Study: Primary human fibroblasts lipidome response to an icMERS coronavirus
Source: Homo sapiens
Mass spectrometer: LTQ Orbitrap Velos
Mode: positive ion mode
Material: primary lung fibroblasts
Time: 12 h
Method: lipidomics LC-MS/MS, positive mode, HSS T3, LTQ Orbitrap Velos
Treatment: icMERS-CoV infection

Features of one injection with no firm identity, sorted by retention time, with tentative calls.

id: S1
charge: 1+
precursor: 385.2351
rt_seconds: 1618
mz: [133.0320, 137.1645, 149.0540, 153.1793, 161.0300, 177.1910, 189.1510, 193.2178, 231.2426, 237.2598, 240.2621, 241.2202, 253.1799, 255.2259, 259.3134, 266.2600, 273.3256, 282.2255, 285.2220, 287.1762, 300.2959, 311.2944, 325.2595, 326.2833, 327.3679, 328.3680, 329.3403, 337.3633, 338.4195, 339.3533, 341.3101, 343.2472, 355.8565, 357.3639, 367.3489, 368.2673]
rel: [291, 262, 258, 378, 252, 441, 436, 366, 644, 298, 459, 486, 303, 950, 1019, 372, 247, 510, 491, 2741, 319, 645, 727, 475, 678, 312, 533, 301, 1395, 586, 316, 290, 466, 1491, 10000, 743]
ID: Ion formula C22H34NaO4+; adduct and structure open. This ion alone may not settle the call.

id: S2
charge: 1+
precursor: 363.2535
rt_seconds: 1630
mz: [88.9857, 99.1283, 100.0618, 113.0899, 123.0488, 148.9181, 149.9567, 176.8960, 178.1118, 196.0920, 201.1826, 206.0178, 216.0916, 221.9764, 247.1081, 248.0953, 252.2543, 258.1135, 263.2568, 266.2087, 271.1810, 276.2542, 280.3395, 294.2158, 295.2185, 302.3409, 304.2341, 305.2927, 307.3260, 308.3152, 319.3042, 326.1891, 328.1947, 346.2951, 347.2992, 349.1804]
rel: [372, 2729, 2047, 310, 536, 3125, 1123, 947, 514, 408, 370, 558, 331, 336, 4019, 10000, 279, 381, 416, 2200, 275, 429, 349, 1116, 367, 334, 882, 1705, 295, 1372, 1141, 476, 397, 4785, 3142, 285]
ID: Best ion formula, uncertain: C22H35O4+. This scan alone may not settle the call. Some main peaks are unassigned, so the spectrum may be mixed.

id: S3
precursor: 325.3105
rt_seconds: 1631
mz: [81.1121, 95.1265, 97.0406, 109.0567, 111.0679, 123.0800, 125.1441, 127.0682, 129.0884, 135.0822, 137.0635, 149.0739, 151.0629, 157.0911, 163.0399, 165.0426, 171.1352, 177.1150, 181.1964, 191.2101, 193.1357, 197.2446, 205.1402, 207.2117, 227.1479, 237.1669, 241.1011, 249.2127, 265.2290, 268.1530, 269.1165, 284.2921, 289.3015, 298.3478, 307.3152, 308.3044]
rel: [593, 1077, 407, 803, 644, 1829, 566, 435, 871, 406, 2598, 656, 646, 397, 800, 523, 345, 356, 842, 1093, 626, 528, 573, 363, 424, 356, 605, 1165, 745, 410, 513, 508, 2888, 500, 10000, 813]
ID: Ion formula C21H41O2+; adduct and structure open. This scan alone may not settle the call. Some main peaks are unassigned, so the spectrum may be mixed.

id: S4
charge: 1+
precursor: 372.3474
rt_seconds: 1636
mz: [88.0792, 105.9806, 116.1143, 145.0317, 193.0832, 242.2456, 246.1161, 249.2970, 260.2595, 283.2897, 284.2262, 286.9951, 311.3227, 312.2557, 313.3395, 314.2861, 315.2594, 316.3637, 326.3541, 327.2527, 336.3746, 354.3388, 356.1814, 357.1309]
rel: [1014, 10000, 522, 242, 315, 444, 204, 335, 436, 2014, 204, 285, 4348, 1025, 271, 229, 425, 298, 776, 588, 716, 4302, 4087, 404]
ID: Best ion formula, uncertain: C22H46NO3+. Some main peaks are unassigned, so the spectrum may be mixed.

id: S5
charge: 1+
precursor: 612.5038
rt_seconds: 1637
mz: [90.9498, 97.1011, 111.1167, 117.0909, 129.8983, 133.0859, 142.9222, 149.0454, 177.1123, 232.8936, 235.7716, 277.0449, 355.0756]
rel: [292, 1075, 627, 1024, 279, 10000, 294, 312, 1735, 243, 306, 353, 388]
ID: Peaks explained: 117.0909 C6H13O2+, 111.1167 C8H15+, 97.1011 C7H13+. [M+NH4]+ of C32H66O9; a weak lead is CCCCCCCCCCCCCCCCOCCOCCOCCOCCOCCOCCOCCOCCO or something close to it. Class: Organooxygen compounds.
Possible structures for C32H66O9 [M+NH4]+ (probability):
  CCCCCCCCCCCCCCCCOCCOCCOCCOCCOCCOCCOCCOCCO: 0.31
  not listed: 0.69

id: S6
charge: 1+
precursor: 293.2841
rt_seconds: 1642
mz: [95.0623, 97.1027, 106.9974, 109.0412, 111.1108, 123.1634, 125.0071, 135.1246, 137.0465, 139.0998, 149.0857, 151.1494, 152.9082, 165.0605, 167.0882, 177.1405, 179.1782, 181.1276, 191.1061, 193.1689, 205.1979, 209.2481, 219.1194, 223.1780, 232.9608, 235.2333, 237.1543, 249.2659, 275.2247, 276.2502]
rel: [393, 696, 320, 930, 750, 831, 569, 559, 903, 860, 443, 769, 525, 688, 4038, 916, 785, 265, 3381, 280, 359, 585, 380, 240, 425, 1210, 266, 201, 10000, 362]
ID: Best ion formula, uncertain: C20H37O+. This scan alone may not settle the call. Some main peaks are unassigned, so the spectrum may be mixed.

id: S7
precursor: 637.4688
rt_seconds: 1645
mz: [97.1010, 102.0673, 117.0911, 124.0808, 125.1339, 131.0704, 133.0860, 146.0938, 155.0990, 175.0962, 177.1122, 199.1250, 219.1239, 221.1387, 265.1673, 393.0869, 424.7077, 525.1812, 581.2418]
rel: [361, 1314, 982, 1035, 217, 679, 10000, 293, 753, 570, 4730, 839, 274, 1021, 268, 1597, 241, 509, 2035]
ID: Small ions: 133.0860 C6H13O3+, 131.0704 C6H11O3+, 117.0911 C6H13O2+. Commonly read as 133.0860 (polyethylene glycol unit), though other structures fit.

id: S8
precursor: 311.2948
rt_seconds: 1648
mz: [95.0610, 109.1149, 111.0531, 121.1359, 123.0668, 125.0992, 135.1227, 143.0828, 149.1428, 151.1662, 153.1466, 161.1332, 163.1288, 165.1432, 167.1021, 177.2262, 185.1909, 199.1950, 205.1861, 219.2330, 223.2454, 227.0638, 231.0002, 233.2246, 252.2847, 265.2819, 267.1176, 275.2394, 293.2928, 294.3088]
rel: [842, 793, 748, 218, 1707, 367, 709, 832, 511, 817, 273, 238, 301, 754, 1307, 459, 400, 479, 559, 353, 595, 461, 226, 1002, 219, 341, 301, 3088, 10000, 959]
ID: Best ion formula, uncertain: C20H39O2+. This scan alone may not settle the call. Some main peaks are unassigned, so the spectrum may be mixed.

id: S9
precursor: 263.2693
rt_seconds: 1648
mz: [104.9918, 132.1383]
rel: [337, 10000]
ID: Best ion formula, uncertain: C14H35N2O2+.

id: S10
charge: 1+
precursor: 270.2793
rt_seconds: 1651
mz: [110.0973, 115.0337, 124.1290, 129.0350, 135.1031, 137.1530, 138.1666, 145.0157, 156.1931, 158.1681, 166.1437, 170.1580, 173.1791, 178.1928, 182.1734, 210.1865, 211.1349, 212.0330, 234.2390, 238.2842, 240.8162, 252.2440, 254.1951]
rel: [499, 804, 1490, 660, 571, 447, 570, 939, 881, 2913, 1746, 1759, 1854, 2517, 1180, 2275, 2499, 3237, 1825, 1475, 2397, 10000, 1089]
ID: Best ion formula, uncertain: C17H36NO+. Some main peaks are unassigned, so the spectrum may be mixed.

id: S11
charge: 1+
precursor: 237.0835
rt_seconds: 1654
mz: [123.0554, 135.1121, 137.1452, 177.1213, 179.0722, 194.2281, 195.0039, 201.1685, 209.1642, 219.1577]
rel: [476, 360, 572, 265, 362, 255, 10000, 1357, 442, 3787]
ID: Likely calcium adduct ion: CaC8H21O3S+. This scan alone may not settle the call.

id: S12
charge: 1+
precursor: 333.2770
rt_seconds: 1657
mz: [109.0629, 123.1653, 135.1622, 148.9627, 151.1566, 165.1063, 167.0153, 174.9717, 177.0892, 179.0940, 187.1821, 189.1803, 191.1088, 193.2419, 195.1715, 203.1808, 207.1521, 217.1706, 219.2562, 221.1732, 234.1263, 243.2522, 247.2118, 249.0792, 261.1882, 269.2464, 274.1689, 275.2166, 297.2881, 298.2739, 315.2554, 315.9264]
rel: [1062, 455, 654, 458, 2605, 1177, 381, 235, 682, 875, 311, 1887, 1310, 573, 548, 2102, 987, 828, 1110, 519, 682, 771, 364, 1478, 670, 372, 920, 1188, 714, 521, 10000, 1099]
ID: Best ion formula, uncertain: C20H38NaO2+. This ion alone may not settle the call. Some main peaks are unassigned, so the spectrum may be mixed.

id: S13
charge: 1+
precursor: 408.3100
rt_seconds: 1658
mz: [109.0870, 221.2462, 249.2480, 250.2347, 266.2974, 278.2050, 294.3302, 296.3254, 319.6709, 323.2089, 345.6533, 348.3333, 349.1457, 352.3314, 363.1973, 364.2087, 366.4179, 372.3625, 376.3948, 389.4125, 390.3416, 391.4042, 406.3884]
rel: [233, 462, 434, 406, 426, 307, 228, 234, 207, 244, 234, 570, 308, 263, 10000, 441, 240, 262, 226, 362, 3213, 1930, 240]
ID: Best ion formula, uncertain: C24H42NO4+. This scan alone may not settle the call. Some main peaks are unassigned, so the spectrum may be mixed.

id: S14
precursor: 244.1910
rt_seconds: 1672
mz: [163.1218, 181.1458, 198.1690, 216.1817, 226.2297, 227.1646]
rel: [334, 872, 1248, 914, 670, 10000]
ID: Losses from the precursor: NH3 to 227.1646. Best ion formula, uncertain: C13H26NO3+. This ion alone may not settle the call.

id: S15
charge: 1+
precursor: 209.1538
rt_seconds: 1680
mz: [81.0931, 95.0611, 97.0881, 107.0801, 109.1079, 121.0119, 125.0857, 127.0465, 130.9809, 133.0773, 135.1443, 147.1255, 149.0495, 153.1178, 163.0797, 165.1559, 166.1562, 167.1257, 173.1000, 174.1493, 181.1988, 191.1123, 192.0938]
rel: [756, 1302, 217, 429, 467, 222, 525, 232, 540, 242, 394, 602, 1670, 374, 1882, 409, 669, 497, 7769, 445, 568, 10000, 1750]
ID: Ion formula C13H21O2+; adduct and structure open. This scan alone may not settle the call. Some main peaks are unassigned, so the spectrum may be mixed.

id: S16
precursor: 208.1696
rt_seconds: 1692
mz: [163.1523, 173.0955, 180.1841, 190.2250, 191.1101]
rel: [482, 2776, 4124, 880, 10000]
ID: Best ion formula, uncertain: C13H22NO+. Some main peaks are unassigned, so the spectrum may be mixed.
